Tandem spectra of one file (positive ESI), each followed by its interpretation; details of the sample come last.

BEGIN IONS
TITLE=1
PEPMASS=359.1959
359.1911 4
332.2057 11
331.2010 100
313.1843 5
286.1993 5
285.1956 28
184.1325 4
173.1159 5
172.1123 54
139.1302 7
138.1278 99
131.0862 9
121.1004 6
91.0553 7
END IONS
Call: Ion C20H27N2O4+, likely [M+H]+ of C20H26N2O4; structure open. Confidence 0.90. Retention 5.9 min.
Assigned peaks: 121.1004 C9H13+; 131.0862 C10H11+; 138.1278 C9H16N+; 172.1123 C12H14N+ (C8H13NO4 lost); 285.1956 C18H25N2O+ (C2H2O3 lost); 331.2010 C19H27N2O3+ (CO lost)

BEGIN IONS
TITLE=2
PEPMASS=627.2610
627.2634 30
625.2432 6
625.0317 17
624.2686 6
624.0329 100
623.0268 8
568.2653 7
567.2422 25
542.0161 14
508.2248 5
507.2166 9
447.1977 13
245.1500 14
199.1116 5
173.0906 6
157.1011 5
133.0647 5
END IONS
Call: Neutral losses: C6H12O6 to 447.1977. Small ions: 157.1011 C12H13+. Retention 6.2 min.

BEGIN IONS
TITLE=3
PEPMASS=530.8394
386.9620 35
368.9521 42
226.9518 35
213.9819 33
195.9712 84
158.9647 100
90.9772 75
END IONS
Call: Reads as inorganic or metal-containing ion. Confidence 0.65. Retention 11.2 min.

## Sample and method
Source given for the study: food metagenome
Instrument: maXis
Preparation in this study: Ethanol extraction of food and beverage samples; C18 reversed-phase UHPLC; Bruker maXis Impact Q-TOF; positive polarity LC-MS/MS with ramped collision energies.
Study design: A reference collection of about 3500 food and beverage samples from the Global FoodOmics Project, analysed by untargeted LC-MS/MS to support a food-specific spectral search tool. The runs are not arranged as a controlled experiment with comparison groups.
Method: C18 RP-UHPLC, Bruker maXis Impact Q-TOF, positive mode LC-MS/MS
Material: food and beverage
Extract: ethanol
Data set: Global Foodomics dataset 3500
